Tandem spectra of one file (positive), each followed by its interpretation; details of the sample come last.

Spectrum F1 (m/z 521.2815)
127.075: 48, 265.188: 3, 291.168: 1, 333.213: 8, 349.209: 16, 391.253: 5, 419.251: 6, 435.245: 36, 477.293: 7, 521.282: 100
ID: Tentatively C=C(C)C(=O)OCC(C)OC(=O)NCC(C)(C)CC(C)CCNC(=O)OCC(C)OC(=O)C(=C)C or a related isomer (C25H42N2O8, [M+Na]+). Eluted at 5.2 min.
Peak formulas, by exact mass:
  521.282: precursor
  477.293: C24H42N2NaO6+ (CO2 lost)
  435.245: C21H36N2NaO6+ (C4H6O2 lost)
  349.209: C17H30N2NaO4+
  333.213: C17H30N2NaO3+
  265.188: C13H26N2NaO2+
  127.075: C7H11O2+

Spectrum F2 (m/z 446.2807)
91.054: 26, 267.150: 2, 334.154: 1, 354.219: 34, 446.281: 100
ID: [M]+ of C27H41ClNO2; best candidate, uncertain: Strepthonium A, CC(C)(C)CC(C)(C)c1ccc(OCCOCC[N+](C)(C)Cc2ccccc2)c(Cl)c1. Likely class: Benzene and substituted derivatives. Eluted at 5.3 min.
Candidates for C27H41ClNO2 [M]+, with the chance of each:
  Strepthonium A, CC(C)(C)CC(C)(C)c1ccc(OCCOCC[N+](C)(C)Cc2ccccc2)c(Cl)c1 0.65
  other 0.35
Peak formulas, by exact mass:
  446.281: precursor
  354.219: C20H33ClNO2+ (C7H8 lost)
  267.150: C16H24ClO+
  91.054: C7H7+

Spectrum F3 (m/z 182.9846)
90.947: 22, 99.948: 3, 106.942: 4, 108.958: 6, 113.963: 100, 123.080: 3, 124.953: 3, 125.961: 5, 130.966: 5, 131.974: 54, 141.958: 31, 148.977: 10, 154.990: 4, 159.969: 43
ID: Reads as inorganic or metal-containing ion. Eluted at 5.3 min.

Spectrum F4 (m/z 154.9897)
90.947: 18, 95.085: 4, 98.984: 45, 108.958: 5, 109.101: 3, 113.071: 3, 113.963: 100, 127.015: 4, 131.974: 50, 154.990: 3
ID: Reads as inorganic or metal-containing ion. Eluted at 5.3 min.

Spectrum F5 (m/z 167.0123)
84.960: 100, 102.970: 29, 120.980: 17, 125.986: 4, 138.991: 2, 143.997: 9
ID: Reads as inorganic or metal-containing ion. Eluted at 5.4 min.

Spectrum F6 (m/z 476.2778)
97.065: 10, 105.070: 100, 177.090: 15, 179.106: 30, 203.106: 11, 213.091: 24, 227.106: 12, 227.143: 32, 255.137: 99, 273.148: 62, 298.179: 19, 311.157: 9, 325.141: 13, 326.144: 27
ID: Tentative composition C30H38NO4+. Eluted at 5.4 min.
Peak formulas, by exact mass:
  325.141: C20H21O4+
  298.179: C19H24NO2+
  273.148: C17H21O3+
  255.137: C17H19O2+
  227.143: C16H19O+
  227.106: C15H15O2+
  213.091: C14H13O2+
  203.106: C13H15O2+
  179.106: C11H15O2+
  177.090: C11H13O2+
  105.070: C8H9+
  97.065: C6H9O+

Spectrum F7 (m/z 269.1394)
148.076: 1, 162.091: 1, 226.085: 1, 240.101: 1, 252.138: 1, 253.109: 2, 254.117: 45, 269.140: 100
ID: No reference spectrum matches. Candidate ion formulas, none certain: C15H17N4O+ 0.81. If right, neutral C15H16N4O, [M+H]+. Eluted at 5.5 min.

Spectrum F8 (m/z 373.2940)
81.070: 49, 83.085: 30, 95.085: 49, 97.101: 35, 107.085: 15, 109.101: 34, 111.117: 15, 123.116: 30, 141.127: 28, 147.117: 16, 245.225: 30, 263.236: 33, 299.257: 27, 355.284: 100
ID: A weak lead: MG 18:1;O, C21H40O5, [M+H]+. Eluted at 5.5 min.
Peak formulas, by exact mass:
  355.284: C21H39O4+ (H2O lost)
  299.257: C18H35O3+ (C3H6O2 lost)
  263.236: C18H31O+
  245.225: C18H29+
  147.117: C11H15+
  141.127: C9H17O+
  123.116: C9H15+
  111.117: C8H15+
  109.101: C8H13+
  107.085: C8H11+
  97.101: C7H13+
  95.085: C7H11+
  83.085: C6H11+
  81.070: C6H9+

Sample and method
Organism: Homo sapiens
Acquired on: Q Exactive
Material: tooth powder
Clinical group: no disease reported
Method: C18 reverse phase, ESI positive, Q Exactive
Extract: methanol-water (1:1)
Dataset: phase2 1000 teeth
